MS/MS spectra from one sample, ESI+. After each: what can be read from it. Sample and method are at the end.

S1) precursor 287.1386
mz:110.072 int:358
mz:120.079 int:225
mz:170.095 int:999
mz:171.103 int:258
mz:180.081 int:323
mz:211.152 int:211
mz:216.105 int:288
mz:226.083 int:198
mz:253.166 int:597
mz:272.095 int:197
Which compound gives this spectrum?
Likely formula C16H18N2O3 ([M+H]+, ion C16H19N2O3+). tR 2.9 min.

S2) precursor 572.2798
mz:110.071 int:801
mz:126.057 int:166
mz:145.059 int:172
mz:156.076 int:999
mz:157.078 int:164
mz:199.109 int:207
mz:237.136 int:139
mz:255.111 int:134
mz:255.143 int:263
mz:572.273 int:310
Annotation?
No formula scored well. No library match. tR 2.8 min.

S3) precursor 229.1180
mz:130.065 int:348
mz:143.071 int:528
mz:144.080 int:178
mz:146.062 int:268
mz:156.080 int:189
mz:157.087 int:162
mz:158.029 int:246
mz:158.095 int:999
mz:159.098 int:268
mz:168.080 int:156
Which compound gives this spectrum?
Fragments with one fitting formula: 156.080 C11H10N+. No formula scored well. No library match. tR 2.5 min.

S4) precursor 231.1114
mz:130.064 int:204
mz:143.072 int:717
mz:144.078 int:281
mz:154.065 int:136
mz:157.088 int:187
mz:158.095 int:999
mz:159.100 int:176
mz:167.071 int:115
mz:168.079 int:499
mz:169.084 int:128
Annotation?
Ion formula C13H15N2O2+; adduct and structure open. A better scan would help confirm this. tR 2.1 min.
Chance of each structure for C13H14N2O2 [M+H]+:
  Tetrahydroharman-3-carboxylic acid, CC1NC(C(=O)O)Cc2c1[nH]c1ccccc21, p=12%
  none of these, p=88%
Annotated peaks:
  m/z 130.064 C9H8N+
  m/z 143.072 C10H9N+•
  m/z 154.065 C11H8N+
  m/z 157.088 C11H11N+•
  m/z 158.095 C11H12N+
  m/z 168.079 C12H10N+

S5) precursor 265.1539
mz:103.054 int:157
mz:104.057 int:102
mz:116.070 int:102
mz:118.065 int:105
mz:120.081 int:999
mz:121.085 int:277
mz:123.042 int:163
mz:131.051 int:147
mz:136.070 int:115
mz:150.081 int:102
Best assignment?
Likely formula C14H20N2O3 ([M+H]+, ion C14H21N2O3+). Likely class: Carboxylic acids and derivatives. tR 2.3 min.
Chance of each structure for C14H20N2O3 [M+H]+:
  2-(butylcarbamoylamino)-3-phenylpropanoic acid, CCCCNC(=O)NC(Cc1ccccc1)C(=O)O, p=14%
  Phenamide, CC(C)(N)CC(=O)NC(Cc1ccccc1)C(=O)O, p=5%
  Phenylalanylvaline, CC(C)C(NC(=O)C(N)Cc1ccccc1)C(=O)O, p=4%
  2-(butan-2-ylcarbamoylamino)-3-phenylpropanoic acid, CCC(C)NC(=O)NC(Cc1ccccc1)C(=O)O, p=3%
  2-(4-aminopentanoylamino)-3-phenylpropanoic acid, CC(N)CCC(=O)NC(Cc1ccccc1)C(=O)O, p=3%
  none of these, p=71%
Annotated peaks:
  m/z 103.054 C8H7+
  m/z 116.070 C5H10NO2+
  m/z 118.065 C8H8N+
  m/z 120.081 C8H10N+

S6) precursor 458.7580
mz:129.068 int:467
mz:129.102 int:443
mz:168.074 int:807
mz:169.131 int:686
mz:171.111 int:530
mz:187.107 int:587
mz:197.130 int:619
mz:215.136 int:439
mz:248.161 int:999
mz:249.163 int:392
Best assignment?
Fragments with one fitting formula: 129.102 C6H13N2O+. No formula scored well. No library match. tR 2.8 min.

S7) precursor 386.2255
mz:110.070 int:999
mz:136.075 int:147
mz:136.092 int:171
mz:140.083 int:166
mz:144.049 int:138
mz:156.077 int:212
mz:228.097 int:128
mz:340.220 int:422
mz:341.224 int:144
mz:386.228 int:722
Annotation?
Neutral losses: CH2O2 to 340.220. Fragments with one fitting formula: 110.070 C5H8N3+. Often a marker: 110.070 (histidine immonium); isomers are possible. No formula scored well. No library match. tR 1.9 min.

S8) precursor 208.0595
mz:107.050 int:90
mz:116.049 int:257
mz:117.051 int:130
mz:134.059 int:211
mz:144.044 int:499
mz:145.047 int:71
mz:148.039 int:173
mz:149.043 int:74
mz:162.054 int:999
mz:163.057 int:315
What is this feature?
Ion formula probably C10H10NO4+. A better scan would help confirm this. tR 2.0 min.
Annotated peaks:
  m/z 116.049 C8H6N+
  m/z 134.059 C8H8NO+
  m/z 144.044 C9H6NO+
  m/z 148.039 C8H6NO2+
  m/z 162.054 C9H8NO2+

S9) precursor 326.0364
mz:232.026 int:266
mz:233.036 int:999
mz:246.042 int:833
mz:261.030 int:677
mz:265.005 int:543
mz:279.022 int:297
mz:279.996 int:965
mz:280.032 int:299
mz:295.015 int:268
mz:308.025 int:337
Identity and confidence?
Likely Urothion, CSc1c(C(O)CO)sc2nc3nc(N)[nH]c(=O)c3nc12 (C11H11N5O3S2, [M+H]+). tR 1.9 min.

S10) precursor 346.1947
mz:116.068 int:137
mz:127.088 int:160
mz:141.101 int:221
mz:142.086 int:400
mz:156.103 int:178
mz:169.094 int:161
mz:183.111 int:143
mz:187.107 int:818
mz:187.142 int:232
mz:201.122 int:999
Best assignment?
Ion formula probably C15H28N3O6+. A better scan would help confirm this. tR 2.7 min.
Chance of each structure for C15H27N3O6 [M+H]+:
  Val-Asp-Ile, CCC(C)C(NC(=O)C(CC(=O)O)NC(=O)C(N)C(C)C)C(=O)O, p=10%
  Asp-Val-Leu, CC(C)CC(NC(=O)C(NC(=O)C(N)CC(=O)O)C(C)C)C(=O)O, p=4%
  Leu-Asp-Val, CC(C)CC(N)C(=O)NC(CC(=O)O)C(=O)NC(C(=O)O)C(C)C, p=3%
  none of these, p=83%
Annotated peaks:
  m/z 141.101 C7H13N2O+
  m/z 142.086 C7H12NO2+
  m/z 183.111 C9H15N2O2+
  m/z 187.107 C8H15N2O3+
  m/z 201.122 C9H17N2O3+

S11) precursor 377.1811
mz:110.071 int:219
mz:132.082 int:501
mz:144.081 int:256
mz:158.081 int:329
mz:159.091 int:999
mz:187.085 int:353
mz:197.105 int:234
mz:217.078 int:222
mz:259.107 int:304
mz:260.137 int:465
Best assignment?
Likely formula C18H24N4O5 ([M+H]+, ion C18H25N4O5+). A better scan would help confirm this. tR 2.2 min.
Chance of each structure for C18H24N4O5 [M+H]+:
  CC(NC(=O)C(Cc1c[nH]c2ccccc12)NC(=O)C(N)C(C)O)C(=O)O, p=30%
  none of these, p=70%
Annotated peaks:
  m/z 110.071 C5H8N3+
  m/z 144.081 C10H10N+
  m/z 158.081 C7H12NO3+
  m/z 159.091 C10H11N2+
  m/z 187.085 C11H11N2O+
  m/z 197.105 C10H15NO3+•
  m/z 259.107 C14H15N2O3+
  m/z 260.137 C14H18N3O2+

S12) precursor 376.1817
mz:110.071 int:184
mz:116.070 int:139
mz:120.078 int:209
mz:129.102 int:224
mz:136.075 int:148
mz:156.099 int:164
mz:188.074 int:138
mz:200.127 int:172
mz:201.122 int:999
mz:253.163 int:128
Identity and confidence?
Fragments with one fitting formula: 129.102 C6H13N2O+, 116.070 C5H10NO2+. No formula scored well. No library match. tR 2.8 min.

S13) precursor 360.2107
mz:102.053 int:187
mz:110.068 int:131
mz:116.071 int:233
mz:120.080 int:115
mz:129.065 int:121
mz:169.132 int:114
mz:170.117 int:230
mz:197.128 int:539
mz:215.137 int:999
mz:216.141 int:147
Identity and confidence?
Likely formula C16H29N3O6 ([M+H]+, ion C16H30N3O6+). A better scan would help confirm this. tR 2.2 min.
Annotated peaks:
  m/z 120.080 C8H10N+
  m/z 129.065 C5H9N2O2+
  m/z 169.132 C9H17N2O+
  m/z 170.117 C9H16NO2+
  m/z 197.128 C10H17N2O2+
  m/z 215.137 C10H19N2O3+

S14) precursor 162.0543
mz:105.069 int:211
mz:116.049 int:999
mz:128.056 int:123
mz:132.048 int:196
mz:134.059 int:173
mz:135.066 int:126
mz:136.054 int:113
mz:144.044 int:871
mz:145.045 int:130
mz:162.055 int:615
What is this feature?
Likely formula C9H7NO2 ([M+H]+, ion C9H8NO2+). tR 2.9 min.
Chance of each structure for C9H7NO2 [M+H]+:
  2,8-Quinolinediol, O=c1ccc2cccc(O)c2[nH]1, p=13%
  quinoline-2,6-diol, Oc1ccc2nc(O)ccc2c1, p=6%
  none of these, p=81%
Annotated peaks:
  m/z 116.049 C8H6N+
  m/z 134.059 C8H8NO+
  m/z 144.044 C9H6NO+
  m/z 162.055 C9H8NO2+ (precursor)

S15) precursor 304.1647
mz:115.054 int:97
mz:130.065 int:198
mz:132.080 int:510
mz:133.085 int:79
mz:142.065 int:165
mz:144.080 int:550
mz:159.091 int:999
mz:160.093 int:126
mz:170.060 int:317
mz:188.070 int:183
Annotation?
[M+H]+ of C16H21N3O3; a weak lead is tryptophylvaline, CC(C)C(NC(=O)C(N)Cc1c[nH]c2ccccc12)C(=O)O or something close to it. tR 2.8 min.
Chance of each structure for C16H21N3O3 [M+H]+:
  tryptophylvaline, CC(C)C(NC(=O)C(N)Cc1c[nH]c2ccccc12)C(=O)O, p=69%
  none of these, p=31%
Annotated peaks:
  m/z 115.054 C9H7+
  m/z 130.065 C9H8N+
  m/z 132.080 C9H10N+
  m/z 142.065 C10H8N+
  m/z 144.080 C10H10N+
  m/z 159.091 C10H11N2+
  m/z 170.060 C11H8NO+
  m/z 188.070 C11H10NO2+

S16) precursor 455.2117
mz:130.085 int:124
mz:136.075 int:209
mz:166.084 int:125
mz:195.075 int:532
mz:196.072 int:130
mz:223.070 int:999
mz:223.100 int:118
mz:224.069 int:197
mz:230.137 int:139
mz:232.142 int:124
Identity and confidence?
No formula scored well. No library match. tR 2.0 min.

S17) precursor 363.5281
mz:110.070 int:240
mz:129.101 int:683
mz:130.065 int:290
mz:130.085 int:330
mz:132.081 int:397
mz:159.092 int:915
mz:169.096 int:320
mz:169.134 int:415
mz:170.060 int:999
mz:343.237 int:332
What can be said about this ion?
Fragments with one fitting formula: 159.092 C10H11N2+, 132.081 C9H10N+, 130.065 C9H8N+, 110.070 C5H8N3+. Often a marker: 159.092 (tryptophan immonium), 130.065 (indole methylene), 110.070 (histidine immonium); isomers are possible. No formula scored well. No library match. tR 2.7 min.

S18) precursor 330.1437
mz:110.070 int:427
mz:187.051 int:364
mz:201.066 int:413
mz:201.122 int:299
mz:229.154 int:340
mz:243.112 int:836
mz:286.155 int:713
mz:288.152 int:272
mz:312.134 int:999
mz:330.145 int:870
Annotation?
Likely formula C17H19N3O4 ([M+H]+, ion C17H20N3O4+). tR 2.8 min.
Chance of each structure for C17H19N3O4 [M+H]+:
  O=C(O)c1cn(C2CC2)c2cc(N3CCNCC3)c(O)cc2c1=O, p=12%
  O=C(O)c1cn(C2CC2)c2cc(N3CCNCC3)cc(O)c2c1=O (in silico), p=6%
  O=C(O)c1cn(C2CC2O)c2cc(N3CCNCC3)ccc2c1=O (in silico), p=3%
  none of these, p=79%
Annotated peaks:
  m/z 110.070 C5H8N3+
  m/z 187.051 C10H7N2O2+
  m/z 201.066 C11H9N2O2+
  m/z 243.112 C14H15N2O2+
  m/z 286.155 C16H20N3O2+
  m/z 312.134 C17H18N3O3+
  m/z 330.145 C17H20N3O4+ (precursor)

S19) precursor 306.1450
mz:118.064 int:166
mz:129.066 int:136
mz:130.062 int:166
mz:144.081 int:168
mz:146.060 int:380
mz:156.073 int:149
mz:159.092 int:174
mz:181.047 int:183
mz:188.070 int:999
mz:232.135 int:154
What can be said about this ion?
Ion formula probably C15H20N3O4+. Likely class: Carboxylic acids and derivatives. tR 2.1 min.
Chance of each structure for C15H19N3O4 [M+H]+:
  Thr-Trp, CC(O)C(N)C(=O)NC(Cc1c[nH]c2ccccc12)C(=O)O, p=15%
  none of these, p=85%
Annotated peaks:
  m/z 118.064 C8H8N+
  m/z 129.066 C5H9N2O2+
  m/z 144.081 C10H10N+
  m/z 146.060 C9H8NO+
  m/z 159.092 C10H11N2+
  m/z 181.047 C7H7N3O3+•
  m/z 188.070 C11H10NO2+

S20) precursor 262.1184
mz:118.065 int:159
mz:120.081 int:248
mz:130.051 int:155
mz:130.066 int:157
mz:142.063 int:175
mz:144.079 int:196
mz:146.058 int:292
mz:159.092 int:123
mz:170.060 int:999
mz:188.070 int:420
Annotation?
[M+H]+ of C13H15N3O3; a weak lead is Glycyl-tryptophan, NCC(=O)NC(Cc1c[nH]c2ccccc12)C(=O)O or something close to it. Likely class: Carboxylic acids and derivatives. tR 2.0 min.
Chance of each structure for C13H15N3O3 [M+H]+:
  Glycyl-tryptophan, NCC(=O)NC(Cc1c[nH]c2ccccc12)C(=O)O, p=68%
  3-(1H-indol-3-yl)-2-(methylcarbamoylamino)propanoic acid, CNC(=O)NC(Cc1c[nH]c2ccccc12)C(=O)O, p=5%
  none of these, p=27%
Annotated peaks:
  m/z 118.065 C8H8N+
  m/z 170.060 C11H8NO+
  m/z 188.070 C11H10NO2+

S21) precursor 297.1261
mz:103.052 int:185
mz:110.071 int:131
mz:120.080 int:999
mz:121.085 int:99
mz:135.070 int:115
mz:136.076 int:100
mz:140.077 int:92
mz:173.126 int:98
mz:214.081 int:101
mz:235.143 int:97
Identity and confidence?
Ion formula probably C14H21N2O3S+. tR 2.7 min.
Annotated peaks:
  m/z 120.080 C8H10N+
  m/z 235.143 C13H19N2O2+

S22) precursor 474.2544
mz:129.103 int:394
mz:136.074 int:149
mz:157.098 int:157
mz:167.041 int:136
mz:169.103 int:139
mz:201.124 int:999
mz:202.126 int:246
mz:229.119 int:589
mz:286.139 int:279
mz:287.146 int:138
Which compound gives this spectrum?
Ion formula C20H36N5O8+; adduct and structure open. A better scan would help confirm this. tR 2.7 min.
Annotated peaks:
  m/z 136.074 C8H10NO+
  m/z 157.098 C7H13N2O2+
  m/z 201.124 C9H17N2O3+
  m/z 229.119 C10H17N2O4+
  m/z 286.139 C12H20N3O5+
  m/z 287.146 C12H21N3O5+•

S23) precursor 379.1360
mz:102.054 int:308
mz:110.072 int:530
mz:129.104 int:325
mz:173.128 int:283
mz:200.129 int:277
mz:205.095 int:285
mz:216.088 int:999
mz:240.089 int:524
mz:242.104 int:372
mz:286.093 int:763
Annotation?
Likely formula C15H18N6O6 ([M+H]+, ion C15H19N6O6+). A better scan would help confirm this. tR 2.5 min.
Chance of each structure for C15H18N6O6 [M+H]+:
  COC(=O)NC(C(=O)O)C(O)Cc1c(C)nc2n(C)c3nc[nH]c3c(=O)n12 (in silico), p=18%
  none of these, p=82%
Annotated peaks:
  m/z 102.054 C4H8NO2+
  m/z 200.129 C13H16N2+•
  m/z 205.095 C9H11N5O+•
  m/z 216.088 C10H10N5O+
  m/z 286.093 C13H12N5O3+

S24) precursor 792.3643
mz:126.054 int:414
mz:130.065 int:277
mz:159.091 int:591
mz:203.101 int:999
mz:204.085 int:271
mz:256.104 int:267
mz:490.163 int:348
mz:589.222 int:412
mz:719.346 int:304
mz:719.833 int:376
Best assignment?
Fragments with one fitting formula: 159.091 C10H11N2+, 130.065 C9H8N+. Often a marker: 159.091 (tryptophan immonium), 130.065 (indole methylene); isomers are possible. No formula scored well. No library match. tR 2.8 min.

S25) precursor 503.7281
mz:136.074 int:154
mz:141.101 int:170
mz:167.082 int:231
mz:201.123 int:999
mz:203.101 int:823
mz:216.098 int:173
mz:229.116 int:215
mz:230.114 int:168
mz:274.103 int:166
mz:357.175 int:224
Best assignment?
No formula scored well. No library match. tR 3.1 min.

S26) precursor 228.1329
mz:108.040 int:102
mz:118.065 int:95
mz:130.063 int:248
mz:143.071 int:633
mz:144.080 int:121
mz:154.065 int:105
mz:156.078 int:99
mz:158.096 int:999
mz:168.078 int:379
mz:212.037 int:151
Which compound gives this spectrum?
No formula scored well. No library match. tR 2.2 min.

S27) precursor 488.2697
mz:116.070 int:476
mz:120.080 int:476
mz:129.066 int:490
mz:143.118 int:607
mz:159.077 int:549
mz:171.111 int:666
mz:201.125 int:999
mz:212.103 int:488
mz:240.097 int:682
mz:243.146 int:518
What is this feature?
Ion formula probably C21H38N5O8+. A better scan would help confirm this. tR 2.9 min.
Annotated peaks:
  m/z 116.070 C5H10NO2+
  m/z 120.080 C8H10N+
  m/z 129.066 C5H9N2O2+
  m/z 143.118 C7H15N2O+
  m/z 171.111 C8H15N2O2+
  m/z 201.125 C12H15N3+•
  m/z 212.103 C11H16O4+•
  m/z 240.097 C10H14N3O4+

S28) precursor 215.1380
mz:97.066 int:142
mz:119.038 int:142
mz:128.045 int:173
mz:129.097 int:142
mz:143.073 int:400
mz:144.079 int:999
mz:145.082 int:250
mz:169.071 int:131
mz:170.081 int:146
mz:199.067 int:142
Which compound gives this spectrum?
Ion formula probably C10H19N2O3+. Possibly formed in the source. Some main peaks are unassigned, so the spectrum may be mixed. tR 2.1 min.

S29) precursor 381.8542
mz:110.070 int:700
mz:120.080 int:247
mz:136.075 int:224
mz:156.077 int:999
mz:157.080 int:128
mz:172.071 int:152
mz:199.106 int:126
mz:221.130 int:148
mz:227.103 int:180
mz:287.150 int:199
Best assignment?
Fragments with one fitting formula: 120.080 C8H10N+, 110.070 C5H8N3+. Often a marker: 120.080 (phenylalanine immonium), 110.070 (histidine immonium); isomers are possible. No formula scored well. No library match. tR 2.8 min.

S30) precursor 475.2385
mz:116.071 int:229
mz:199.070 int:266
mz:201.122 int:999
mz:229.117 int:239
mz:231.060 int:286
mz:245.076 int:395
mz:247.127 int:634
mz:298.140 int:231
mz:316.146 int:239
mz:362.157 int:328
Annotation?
Ion formula probably C20H35N4O9+. A better scan would help confirm this. tR 2.9 min.
Annotated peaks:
  m/z 116.071 C5H10NO2+
  m/z 199.070 C8H11N2O4+
  m/z 201.122 C9H17N2O3+
  m/z 229.117 C10H17N2O4+
  m/z 231.060 C8H11N2O6+
  m/z 245.076 C9H13N2O6+
  m/z 247.127 C10H19N2O5+

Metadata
The study covers: Homo sapiens, Rattus norvegicus
Acquired on: maXis
Preparation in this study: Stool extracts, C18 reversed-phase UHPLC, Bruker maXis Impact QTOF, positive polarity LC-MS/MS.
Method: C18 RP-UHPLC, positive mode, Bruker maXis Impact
Material: stool
Project: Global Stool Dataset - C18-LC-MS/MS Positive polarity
